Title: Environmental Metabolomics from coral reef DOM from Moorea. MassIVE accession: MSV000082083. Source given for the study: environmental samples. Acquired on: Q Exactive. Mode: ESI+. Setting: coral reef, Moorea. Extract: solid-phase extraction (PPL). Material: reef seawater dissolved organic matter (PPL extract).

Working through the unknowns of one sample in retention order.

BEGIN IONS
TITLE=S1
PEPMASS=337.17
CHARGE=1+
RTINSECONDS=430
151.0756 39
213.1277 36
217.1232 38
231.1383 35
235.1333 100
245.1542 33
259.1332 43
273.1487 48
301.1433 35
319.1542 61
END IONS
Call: Not annotated.

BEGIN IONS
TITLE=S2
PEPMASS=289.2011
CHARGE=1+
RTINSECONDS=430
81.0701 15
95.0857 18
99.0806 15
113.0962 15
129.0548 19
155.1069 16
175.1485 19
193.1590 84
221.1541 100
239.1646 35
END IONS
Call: Fragments with one fitting formula: 155.1069 C9H15O2+, 129.0548 C6H9O3+, 113.0962 C7H13O+, 99.0806 C6H11O+, 95.0857 C7H11+, 81.0701 C6H9+.

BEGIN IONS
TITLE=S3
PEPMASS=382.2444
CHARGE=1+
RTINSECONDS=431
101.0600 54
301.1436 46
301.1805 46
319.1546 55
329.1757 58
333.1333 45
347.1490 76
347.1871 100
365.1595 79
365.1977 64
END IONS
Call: Fragments with one fitting formula: 101.0600 C5H9O2+.

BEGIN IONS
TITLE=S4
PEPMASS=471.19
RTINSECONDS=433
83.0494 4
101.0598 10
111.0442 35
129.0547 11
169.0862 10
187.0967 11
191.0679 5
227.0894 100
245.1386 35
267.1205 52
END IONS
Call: Fragments with one fitting formula: 129.0547 C6H9O3+, 111.0442 C6H7O2+, 101.0598 C5H9O2+.

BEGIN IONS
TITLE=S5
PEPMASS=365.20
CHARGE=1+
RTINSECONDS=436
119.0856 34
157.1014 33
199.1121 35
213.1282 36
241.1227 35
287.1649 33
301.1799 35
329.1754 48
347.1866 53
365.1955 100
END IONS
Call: Reads as calcium adduct ion (CaC16H36NO3Cl+). This scan alone may not settle the call. Estimated probability 0.57.

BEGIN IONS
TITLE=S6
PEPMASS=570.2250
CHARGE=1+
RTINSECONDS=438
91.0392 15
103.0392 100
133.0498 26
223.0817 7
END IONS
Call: Fragments with one fitting formula: 133.0498 C5H9O4+, 103.0392 C4H7O3+, 91.0392 C3H7O3+.

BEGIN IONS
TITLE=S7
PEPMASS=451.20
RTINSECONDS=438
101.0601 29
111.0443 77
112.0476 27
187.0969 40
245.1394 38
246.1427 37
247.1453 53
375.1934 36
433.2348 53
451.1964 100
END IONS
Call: Fragments with one fitting formula: 111.0443 C6H7O2+, 101.0601 C5H9O2+.

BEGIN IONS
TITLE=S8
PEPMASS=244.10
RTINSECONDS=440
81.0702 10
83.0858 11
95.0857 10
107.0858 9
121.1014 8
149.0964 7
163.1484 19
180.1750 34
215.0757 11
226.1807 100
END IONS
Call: Fragments with one fitting formula: 149.0964 C10H13O+, 121.1014 C9H13+, 107.0858 C8H11+, 95.0857 C7H11+, 83.0858 C6H11+, 81.0702 C6H9+.

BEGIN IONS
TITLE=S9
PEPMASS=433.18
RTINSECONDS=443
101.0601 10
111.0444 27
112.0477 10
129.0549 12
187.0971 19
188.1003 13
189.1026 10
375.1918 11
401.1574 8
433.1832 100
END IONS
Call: Fragments with one fitting formula: 129.0549 C6H9O3+, 111.0444 C6H7O2+, 101.0601 C5H9O2+.

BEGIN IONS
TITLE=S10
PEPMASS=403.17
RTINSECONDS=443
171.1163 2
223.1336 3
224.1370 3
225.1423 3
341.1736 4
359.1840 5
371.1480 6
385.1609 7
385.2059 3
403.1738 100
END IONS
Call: No confident match or formula.

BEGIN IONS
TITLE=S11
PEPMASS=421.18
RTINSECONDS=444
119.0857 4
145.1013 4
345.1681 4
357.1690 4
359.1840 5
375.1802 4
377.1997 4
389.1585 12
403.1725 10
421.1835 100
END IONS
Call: Fragments with one fitting formula: 145.1013 C11H13+, 119.0857 C9H11+.

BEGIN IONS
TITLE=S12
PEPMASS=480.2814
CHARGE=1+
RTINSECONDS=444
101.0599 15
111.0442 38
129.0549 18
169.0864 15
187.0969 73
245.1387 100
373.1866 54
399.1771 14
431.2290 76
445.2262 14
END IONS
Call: Fragments with one fitting formula: 169.0864 C9H13O3+, 129.0549 C6H9O3+, 111.0442 C6H7O2+, 101.0599 C5H9O2+.

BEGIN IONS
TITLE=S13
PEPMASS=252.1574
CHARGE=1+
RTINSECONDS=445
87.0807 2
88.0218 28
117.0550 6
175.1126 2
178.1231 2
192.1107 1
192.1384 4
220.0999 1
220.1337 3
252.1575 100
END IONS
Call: Fragments with one fitting formula: 117.0550 C5H9O3+, 87.0807 C5H11O+.

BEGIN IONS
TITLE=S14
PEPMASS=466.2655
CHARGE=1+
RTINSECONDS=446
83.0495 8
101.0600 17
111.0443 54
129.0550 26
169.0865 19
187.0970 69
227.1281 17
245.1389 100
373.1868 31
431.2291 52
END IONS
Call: Fragments with one fitting formula: 169.0865 C9H13O3+, 129.0550 C6H9O3+, 111.0443 C6H7O2+, 101.0600 C5H9O2+, 83.0495 C5H7O+.

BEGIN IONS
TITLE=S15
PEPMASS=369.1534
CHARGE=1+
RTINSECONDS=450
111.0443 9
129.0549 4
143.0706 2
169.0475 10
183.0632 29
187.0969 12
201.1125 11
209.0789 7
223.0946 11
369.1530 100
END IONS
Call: Fragments with one fitting formula: 143.0706 C7H11O3+, 129.0549 C6H9O3+, 111.0443 C6H7O2+.
